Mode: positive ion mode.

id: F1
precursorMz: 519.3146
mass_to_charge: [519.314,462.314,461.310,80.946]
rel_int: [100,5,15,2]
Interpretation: Tentatively CCCCCCCCOCCOCCOCCOCCOCCOCCOCCOCC(=O)O (C24H48O10, [M+Na]+). A better scan would help confirm this. Elutes at 5.9 min.
Possible structures for C24H48O10 [M+Na]+ (probability): CCCCCCCCOCCOCCOCCOCCOCCOCCOCCOCC(=O)O 0.54; none of these 0.46
Annotated peaks: 461.310 C24H45O8+ (loss of H3NaO2); 519.314 C24H48NaO10+ precursor

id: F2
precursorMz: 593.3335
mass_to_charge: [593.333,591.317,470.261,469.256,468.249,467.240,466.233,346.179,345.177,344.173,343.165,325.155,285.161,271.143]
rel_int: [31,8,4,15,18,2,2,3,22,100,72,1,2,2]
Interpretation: C33H45N4O6+; most likely C33H44N4O6 as [M+H]+. No structure assigned. Elutes at 4.1 min.
Possible structures for C33H44N4O6 [M+H]+ (probability): CCC1=C(C)C(Cc2[nH]c(C=C3N=C(CC4NC(=O)C(C)C4CC)C(C)=C3CCC(=O)O)c(CCC(=O)O)c2C)NC1=O (in silico) 0.16; none of these 0.84
Annotated peaks: 343.165 C19H23N2O4+; 344.173 C19H24N2O4+•; 593.333 C33H45N4O6+ precursor

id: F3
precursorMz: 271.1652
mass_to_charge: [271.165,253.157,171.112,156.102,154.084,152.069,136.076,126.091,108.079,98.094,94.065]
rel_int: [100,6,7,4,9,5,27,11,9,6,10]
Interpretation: C13H23N2O4+; most likely C13H22N2O4 as [M+H]+. No structure assigned. A better scan would help confirm this. Elutes at 2.1 min.
Annotated peaks: 94.065 C6H8N+; 126.091 C7H12NO+; 136.076 C8H10NO+; 152.069 C8H10NO2+; 156.102 C8H14NO2+; 171.112 C8H15N2O2+; 271.165 C13H23N2O4+ precursor

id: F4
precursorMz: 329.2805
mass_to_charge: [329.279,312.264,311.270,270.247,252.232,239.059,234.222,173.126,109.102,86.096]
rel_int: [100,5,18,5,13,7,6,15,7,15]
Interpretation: The ion is C18H37N2O3+. A better scan would help confirm this. Elutes at 3.1 min.

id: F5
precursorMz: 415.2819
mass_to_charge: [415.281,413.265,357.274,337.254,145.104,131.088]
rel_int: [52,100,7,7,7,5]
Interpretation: The ion is C24H40NaO4+. A better scan would help confirm this. Elutes at 6.0 min.

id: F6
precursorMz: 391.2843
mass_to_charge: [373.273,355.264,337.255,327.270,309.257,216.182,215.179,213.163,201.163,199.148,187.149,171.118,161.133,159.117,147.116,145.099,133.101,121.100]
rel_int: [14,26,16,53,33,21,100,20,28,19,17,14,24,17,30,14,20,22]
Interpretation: The ion is C24H39O4+. Class: Steroids and steroid derivatives. A better scan would help confirm this. Elutes at 5.4 min.
Annotated peaks: 121.100 C9H13+; 133.101 C10H13+; 147.116 C11H15+; 159.117 C12H15+; 199.148 C15H19+; 201.163 C15H21+; 213.163 C16H21+; 215.179 C16H23+; 309.257 C23H33+ (loss of CH6O4); 373.273 C24H37O3+ (loss of H2O)

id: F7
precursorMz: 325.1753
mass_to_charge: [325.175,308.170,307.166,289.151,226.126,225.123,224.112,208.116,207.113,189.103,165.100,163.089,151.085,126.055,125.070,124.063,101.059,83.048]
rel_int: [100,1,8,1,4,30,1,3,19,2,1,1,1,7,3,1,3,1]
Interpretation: C16H25N2O5+; most likely C16H24N2O5 as [M+H]+. No structure assigned. A better scan would help confirm this. Elutes at 2.7 min.
Possible structures for C16H24N2O5 [M+H]+ (probability): Z-DAP(BOC)-OL, CC(C)(C)OC(=O)NCC(CO)NC(=O)OCc1ccccc1 0.09; CC(C)(C)OC(=O)NC(CO)CNC(=O)OCc1ccccc1 0.06; none of these 0.85
Annotated peaks: 101.059 C5H9O2+; 125.070 C6H9N2O+; 126.055 C6H8NO2+; 207.113 C11H15N2O2+; 225.123 C11H17N2O3+; 307.166 C16H23N2O4+ (loss of H2O); 325.175 C16H25N2O5+ precursor

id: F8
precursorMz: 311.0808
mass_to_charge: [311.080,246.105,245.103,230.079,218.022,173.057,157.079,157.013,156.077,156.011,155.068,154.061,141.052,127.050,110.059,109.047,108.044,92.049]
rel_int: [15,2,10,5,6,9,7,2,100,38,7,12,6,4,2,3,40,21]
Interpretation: Likely Sulfadimethoxine, COc1cc(NS(=O)(=O)c2ccc(N)cc2)nc(OC)n1 (C12H14N4O4S, [M+H]+). Elutes at 3.9 min.
Possible structures for C12H14N4O4S [M+H]+ (probability): Sulfadimethoxine, COc1cc(NS(=O)(=O)c2ccc(N)cc2)nc(OC)n1 0.79; sulphamoprine, COc1cc(OC)nc(NS(=O)(=O)c2ccc(N)cc2)n1 0.09; Sulfadoxine, COc1ncnc(NS(=O)(=O)c2ccc(N)cc2)c1OC 0.05; none of these 0.07
Annotated peaks: 92.049 C6H6N+ (piece *c1ccc(N)cc1); 108.044 C6H6NO+; 127.050 C5H7N2O2+; 154.061 C6H8N3O2+ (piece *Nc1cc(OC)nc(OC)n1); 156.011 C6H6NO2S+ (piece *S(=O)(=O)c1ccc(N)cc1); 156.077 C6H10N3O2+ (piece *Nc1cc(OC)nc(OC)n1); 218.022 C6H8N3O4S+ (piece *S(=O)(=O)Nc1cc(OC)nc(OC)n1); 245.103 C12H13N4O2+ (loss of H2O2S); 311.080 C12H15N4O4S+ precursor

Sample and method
Species: Mus musculus
Instrument: maXis
Study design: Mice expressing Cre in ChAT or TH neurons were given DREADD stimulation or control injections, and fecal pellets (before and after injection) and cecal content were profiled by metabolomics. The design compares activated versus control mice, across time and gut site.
Method: C18 UHPLC maXis positive
Treatment: DREADD stimulation
Material: fecal pellet
Extract: 50% methanol
Genotype: ChAT-Cre
Latitude and longitude as deposited: 34.15 N, 118.14 W
Time: post-injection day 1
Data set: Caltech - Metabolomics Mouse Gut Samples
MassIVE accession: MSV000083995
